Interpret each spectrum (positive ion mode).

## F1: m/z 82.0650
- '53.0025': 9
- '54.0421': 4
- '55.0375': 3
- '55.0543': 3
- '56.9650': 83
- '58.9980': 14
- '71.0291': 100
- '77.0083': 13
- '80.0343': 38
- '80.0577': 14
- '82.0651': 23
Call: Ion formula C5H8N+; adduct and structure open. Another ion of the same compound would help confirm this. Some main peaks are unassigned, so the spectrum may be mixed. tR 11.2 min.

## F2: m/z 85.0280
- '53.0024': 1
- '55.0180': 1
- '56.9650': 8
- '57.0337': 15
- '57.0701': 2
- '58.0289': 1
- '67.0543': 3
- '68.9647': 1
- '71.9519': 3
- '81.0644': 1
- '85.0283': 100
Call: C4H5O2+; most likely C4H4O2 as [M+H]+. No structure assigned. tR 11.7 min.

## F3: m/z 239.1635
- '81.0698': 19 <C6H9+>
- '83.0855': 13 <C6H11+>
- '85.0284': 14 <C4H5O2+>
- '91.0542': 12 <C7H7+>
- '93.0697': 13 <C7H9+>
- '95.0856': 27 <C7H11+>
- '109.1013': 19 <C8H13+>
- '119.0855': 20 <C9H11+>
- '133.1010': 12 <C10H13+>
- '134.0963': 100
- '141.0699': 14 <C11H9+ loss of C3H14O3>
- '157.1010': 72 <C12H13+ loss of C2H10O3>
- '161.1325': 13 <C12H17+ loss of C2H6O3>
- '169.1009': 13 <C13H13+ loss of CH10O3>
- '183.1166': 45
- '197.1302': 84
- '211.1484': 19
- '221.1532': 23 <C14H21O2+ loss of H2O>
Call: Ion formula C14H23O3+; adduct and structure open. (p = 1.00). tR 11.4 min.
Structure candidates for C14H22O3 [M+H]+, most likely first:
- geranyl acetoacetate, CC(=O)CC(=O)OCC=C(C)CCC=C(C)C (17%)
- CC=C1C(O)CC2C(OC(C)=O)CCCC12C (3%)
- none of these (80%)

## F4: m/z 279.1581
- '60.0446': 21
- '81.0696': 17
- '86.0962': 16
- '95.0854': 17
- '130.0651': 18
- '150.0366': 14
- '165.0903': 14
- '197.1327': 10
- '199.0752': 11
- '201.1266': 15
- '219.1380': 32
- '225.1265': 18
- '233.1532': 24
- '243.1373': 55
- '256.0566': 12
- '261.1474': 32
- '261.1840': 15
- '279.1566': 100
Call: Neutral losses: H2O to 261.1474, 2 H2O to 243.1373, CH2O2 to 233.1532, C2H4O2 to 219.1380. Small ions: 130.0651 C9H8N+, 95.0854 C7H11+, 86.0962 C5H12N+, 81.0696 C6H9+, 60.0446 C2H6NO+. Possible markers: 130.0651 (indole methylene), 86.0962 (leucine or isoleucine immonium). tR 11.5 min.

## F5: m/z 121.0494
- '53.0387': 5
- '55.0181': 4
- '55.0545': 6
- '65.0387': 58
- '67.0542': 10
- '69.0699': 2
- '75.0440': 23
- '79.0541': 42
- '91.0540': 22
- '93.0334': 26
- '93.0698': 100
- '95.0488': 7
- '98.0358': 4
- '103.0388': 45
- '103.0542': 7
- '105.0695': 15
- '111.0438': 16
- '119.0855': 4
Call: Ion formula C4H9O4+; adduct and structure open. Another ion of the same compound would help confirm this. tR 11.6 min.

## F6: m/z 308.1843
- '60.0810': 7 <C3H10N+>
- '79.0541': 3
- '81.0697': 2
- '85.0283': 100 <C4H5O2+>
- '91.0541': 5 <C7H7+>
- '93.0698': 3
- '105.0699': 6 <C8H9+>
- '119.0854': 26 <C9H11+>
- '120.0109': 2
- '120.0804': 3
- '137.0969': 2
- '147.0803': 33 <C10H11O+>
- '165.0909': 11 <C10H13O2+>
- '249.1113': 18 <C14H17O4+ loss of C3H9N>
- '267.1191': 4
- '308.1846': 78 <C17H26NO4+ (precursor)>
Call: Ion formula probably C17H26NO4+. (p = 0.65). tR 11.3 min.

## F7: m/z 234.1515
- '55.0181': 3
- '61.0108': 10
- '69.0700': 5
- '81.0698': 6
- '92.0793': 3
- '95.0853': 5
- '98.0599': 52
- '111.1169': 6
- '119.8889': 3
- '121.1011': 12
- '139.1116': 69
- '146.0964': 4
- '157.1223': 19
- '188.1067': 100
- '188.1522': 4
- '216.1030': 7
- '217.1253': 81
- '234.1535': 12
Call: Neutral losses: NH3 to 217.1253. Small ions: 157.1223 C9H17O2+, 111.1169 C8H15+. tR 11.6 min.

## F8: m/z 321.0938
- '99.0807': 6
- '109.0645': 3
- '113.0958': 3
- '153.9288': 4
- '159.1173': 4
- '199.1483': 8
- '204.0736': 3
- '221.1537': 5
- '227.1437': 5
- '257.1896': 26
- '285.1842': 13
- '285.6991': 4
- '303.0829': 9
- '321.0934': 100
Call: Neutral losses: H2O to 303.0829. Small ions: 113.0958 C7H13O+, 109.0645 C7H9O+, 99.0807 C6H11O+. tR 11.4 min.

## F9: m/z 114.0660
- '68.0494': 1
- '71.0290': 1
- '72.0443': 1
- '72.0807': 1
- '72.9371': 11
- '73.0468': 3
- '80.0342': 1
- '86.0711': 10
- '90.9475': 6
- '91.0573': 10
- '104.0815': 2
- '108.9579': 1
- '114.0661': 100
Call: Ion formula probably C4H8N3O+. The call may need more than this one scan. tR 11.3 min.

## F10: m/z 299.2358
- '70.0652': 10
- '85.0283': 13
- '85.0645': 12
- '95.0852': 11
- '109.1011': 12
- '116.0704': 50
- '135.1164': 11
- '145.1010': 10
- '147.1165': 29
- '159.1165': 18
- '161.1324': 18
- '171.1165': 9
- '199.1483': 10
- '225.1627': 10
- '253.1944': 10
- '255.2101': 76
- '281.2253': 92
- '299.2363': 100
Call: Neutral losses: H2O to 281.2253, C2H6O to 253.1944. Small ions: 171.1165 C13H15+, 161.1324 C12H17+, 159.1165 C12H15+, 147.1165 C11H15+, 145.1010 C11H13+, 135.1164 C10H15+, 109.1011 C8H13+, 95.0852 C7H11+, 85.0645 C5H9O+, 85.0283 C4H5O2+, 70.0652 C4H8N+. tR 11.7 min.

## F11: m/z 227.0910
- '81.0333': 15 <C5H5O+>
- '81.0697': 62 <C6H9+>
- '85.0283': 13 <C4H5O2+>
- '109.0647': 21 <C7H9O+>
- '121.1011': 20 <C9H13+>
- '127.0388': 33 <C6H7O3+>
- '127.0751': 11 <C7H11O2+>
- '129.0544': 14 <C6H9O3+ loss of C5H6O2>
- '131.0856': 11 <C10H11+ loss of CH4O5>
- '145.1011': 17
- '149.0958': 43 <C10H13O+ loss of CH2O4>
- '163.1115': 22
- '167.0700': 72 <C9H11O3+ loss of C2H4O2>
- '167.1064': 25
- '184.0993': 47
- '191.1065': 18
- '209.1165': 100
- '210.1850': 12
Call: Ion formula probably C11H15O5+. The call may need more than this one scan. (p = 0.83). tR 11.4 min.

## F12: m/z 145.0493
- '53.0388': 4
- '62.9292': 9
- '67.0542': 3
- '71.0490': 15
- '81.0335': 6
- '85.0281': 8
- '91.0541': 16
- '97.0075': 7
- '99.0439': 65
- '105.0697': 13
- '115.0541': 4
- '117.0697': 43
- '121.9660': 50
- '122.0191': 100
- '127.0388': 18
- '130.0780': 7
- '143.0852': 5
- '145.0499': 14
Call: Ion formula C6H9O4+; adduct and structure open. tR 11.4 min.

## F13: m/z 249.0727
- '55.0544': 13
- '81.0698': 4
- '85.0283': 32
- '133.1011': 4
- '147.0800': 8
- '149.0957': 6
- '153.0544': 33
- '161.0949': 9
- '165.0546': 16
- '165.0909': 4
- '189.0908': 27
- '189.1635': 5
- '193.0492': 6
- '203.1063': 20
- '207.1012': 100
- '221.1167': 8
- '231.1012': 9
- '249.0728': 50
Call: Ion formula probably C11H14NaO5+. The call may need more than this one scan. tR 11.5 min.

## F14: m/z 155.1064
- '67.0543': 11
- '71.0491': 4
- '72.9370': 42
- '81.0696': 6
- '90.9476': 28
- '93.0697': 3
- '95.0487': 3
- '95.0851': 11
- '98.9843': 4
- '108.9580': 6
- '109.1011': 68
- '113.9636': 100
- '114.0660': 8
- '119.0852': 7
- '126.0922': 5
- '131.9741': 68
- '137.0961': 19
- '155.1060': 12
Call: C9H15O2+; most likely C9H14O2 as [M+H]+. No structure assigned. Some main peaks are unassigned, so the spectrum may be mixed. tR 11.5 min.

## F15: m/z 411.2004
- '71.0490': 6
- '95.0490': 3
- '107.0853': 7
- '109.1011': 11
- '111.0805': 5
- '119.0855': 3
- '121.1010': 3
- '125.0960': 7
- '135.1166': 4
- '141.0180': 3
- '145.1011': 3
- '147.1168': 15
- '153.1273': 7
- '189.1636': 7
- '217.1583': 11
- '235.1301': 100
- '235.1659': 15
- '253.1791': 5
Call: Ion formula probably C21H31O8+. Some main peaks are unassigned, so the spectrum may be mixed. tR 11.3 min.

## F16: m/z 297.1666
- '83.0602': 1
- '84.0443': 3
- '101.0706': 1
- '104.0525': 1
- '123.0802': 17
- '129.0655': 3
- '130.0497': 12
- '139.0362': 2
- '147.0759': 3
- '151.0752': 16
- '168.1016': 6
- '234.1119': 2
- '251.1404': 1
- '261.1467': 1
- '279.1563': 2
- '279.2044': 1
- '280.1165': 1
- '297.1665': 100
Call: Small ions: 147.0759 C5H11N2O3+, 84.0443 C4H6NO+, 83.0602 C4H7N2+. Possible markers: 84.0443 (glutamate or glutamine fragment). tR 11.2 min.

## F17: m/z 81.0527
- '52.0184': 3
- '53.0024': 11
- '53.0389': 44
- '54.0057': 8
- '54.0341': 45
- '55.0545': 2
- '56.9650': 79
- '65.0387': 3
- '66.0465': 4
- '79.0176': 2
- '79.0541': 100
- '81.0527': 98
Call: Not annotated. tR 11.7 min.

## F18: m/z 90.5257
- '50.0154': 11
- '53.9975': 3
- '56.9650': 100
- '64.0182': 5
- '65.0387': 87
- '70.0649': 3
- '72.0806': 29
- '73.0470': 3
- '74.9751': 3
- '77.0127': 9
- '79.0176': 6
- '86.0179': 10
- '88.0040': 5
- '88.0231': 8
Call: No annotation. tR 11.3 min.

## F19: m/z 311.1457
- '60.0809': 12
- '85.0283': 77 <C4H5O2+>
- '86.0316': 23
- '121.1010': 7 <C9H13+>
- '122.1043': 6
- '147.0440': 5 <C9H7O2+>
- '149.0960': 6 <C10H13O+>
- '150.0993': 9
- '167.1064': 12 <C10H15O2+>
- '168.1098': 18
- '203.1062': 3 <C13H15O2+>
- '229.1225': 3
- '249.1451': 8 <C13H22NaO3+ loss of CH2O3>
- '251.1271': 8 <C14H19O4+ loss of H5NaO2>
- '252.1306': 35
- '265.1402': 15 <C13H22NaO4+ loss of CH2O2>
- '293.1882': 8
- '311.1461': 100 <C14H24NaO6+ (precursor)>
Call: C14H24NaO6+; most likely C14H24O6 as [M+Na]+. No structure assigned. This scan alone may not settle the call. (p = 0.87). tR 11.5 min.

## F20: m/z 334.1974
- '51.9848': 2
- '92.0789': 4
- '107.0101': 6 <C4H4NaO2+>
- '111.0438': 3
- '122.0267': 6
- '135.1164': 5 <C10H15+>
- '153.1275': 3
- '169.0578': 2
- '173.1310': 2
- '195.1373': 5 <C12H19O2+>
- '237.1726': 3
- '270.1835': 2
- '275.1248': 100 <C14H20NaO4+ loss of C3H9N>
- '293.1467': 53
- '316.1561': 3
- '326.8069': 2
- '329.9049': 2
- '334.1998': 12 <C17H29NNaO4+ (precursor)>
Call: Tentatively the lipid CAR 10:2 (C17H29NO4, [M+Na]+). Another ion of the same compound would help confirm this. (p = 0.56). tR 11.5 min.

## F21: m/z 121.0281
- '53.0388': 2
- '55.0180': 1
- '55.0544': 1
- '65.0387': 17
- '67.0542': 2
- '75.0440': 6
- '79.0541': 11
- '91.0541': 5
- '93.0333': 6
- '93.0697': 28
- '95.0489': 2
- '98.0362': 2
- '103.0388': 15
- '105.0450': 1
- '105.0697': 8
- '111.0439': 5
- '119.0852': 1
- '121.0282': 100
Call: Ion formula C7H5O2+; adduct and structure open. tR 11.7 min.

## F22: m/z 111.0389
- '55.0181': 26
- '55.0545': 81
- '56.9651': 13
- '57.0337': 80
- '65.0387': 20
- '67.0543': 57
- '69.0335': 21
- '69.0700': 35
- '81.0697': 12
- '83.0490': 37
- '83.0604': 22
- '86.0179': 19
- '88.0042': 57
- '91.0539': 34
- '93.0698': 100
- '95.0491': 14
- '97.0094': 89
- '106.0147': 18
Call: Not annotated. tR 11.5 min.

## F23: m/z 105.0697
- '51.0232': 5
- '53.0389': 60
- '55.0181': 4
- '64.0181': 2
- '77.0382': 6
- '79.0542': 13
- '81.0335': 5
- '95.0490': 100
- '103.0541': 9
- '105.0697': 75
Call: Ion formula C8H9+; adduct and structure open. tR 11.5 min.

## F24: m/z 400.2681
- '60.0810': 5 <C3H10N+>
- '81.0697': 1 <C6H9+>
- '85.0282': 2 <C4H5O2+>
- '93.0698': 1 <C7H9+>
- '95.0853': 2 <C7H11+>
- '97.0646': 4 <C6H9O+>
- '105.0696': 2 <C8H9+>
- '119.0854': 1 <C9H11+>
- '121.1010': 4 <C9H13+>
- '133.1009': 2 <C10H13+>
- '135.1166': 1 <C10H15+>
- '144.1017': 2 <C7H14NO2+>
- '161.1322': 21 <C12H17+>
- '179.1427': 4 <C12H19O+>
- '197.1533': 13 <C12H21O2+>
- '221.1532': 4 <C14H21O2+>
- '239.1640': 3 <C14H23O3+>
- '400.2684': 100 <C21H38NO6+ (precursor)>
Call: Tentatively the lipid CAR 14:2;O2 (C21H37NO6, [M+H]+). (p = 0.59). tR 11.4 min.

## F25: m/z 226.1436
- '57.0701': 3 <C4H9+>
- '72.0807': 1 <C4H10N+>
- '74.0963': 3 <C4H12N+>
- '79.0539': 2 <C6H7+>
- '81.0697': 3 <C6H9+>
- '86.0234': 5 <C3H4NO2+>
- '95.0489': 2 <C6H7O+>
- '107.0489': 7 <C7H7O+>
- '109.0646': 5 <C7H9O+>
- '135.0439': 24
- '142.0860': 23 <C7H12NO2+ loss of C5H8O>
- '153.0543': 3 <C8H9O3+ loss of C4H11N>
- '166.0866': 2 <C9H12NO2+ loss of C3H8O>
- '166.1218': 3 <C10H16NO+ loss of C2H4O2>
- '170.0804': 2 <C8H12NO3+ loss of C4H8>
- '180.1377': 2 <C11H18NO+ loss of CH2O2>
- '208.1324': 3 <C12H18NO2+ loss of H2O>
- '226.1430': 100 <C12H20NO3+ (precursor)>
Call: Ion formula C12H20NO3+; adduct and structure open. (p = 0.99). tR 11.6 min.

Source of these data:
Organism or sample type: Homo sapiens
Material: urine
Treatment: nonsmokers
Method: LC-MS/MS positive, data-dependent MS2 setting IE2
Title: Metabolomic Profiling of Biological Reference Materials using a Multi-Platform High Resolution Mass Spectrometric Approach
